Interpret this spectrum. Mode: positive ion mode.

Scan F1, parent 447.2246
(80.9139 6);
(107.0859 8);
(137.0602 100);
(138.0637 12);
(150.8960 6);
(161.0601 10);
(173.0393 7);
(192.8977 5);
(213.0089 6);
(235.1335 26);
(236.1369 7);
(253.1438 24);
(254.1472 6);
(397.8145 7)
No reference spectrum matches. Formula candidates: C22H31N4O6+ (score 0.20, explains 69%). Low-mass fragments fit 137.0602 C8H9O2+, 107.0859 C8H11+. tR 3.3 min.

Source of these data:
Species: Homo sapiens
MS platform: Q Exactive
Study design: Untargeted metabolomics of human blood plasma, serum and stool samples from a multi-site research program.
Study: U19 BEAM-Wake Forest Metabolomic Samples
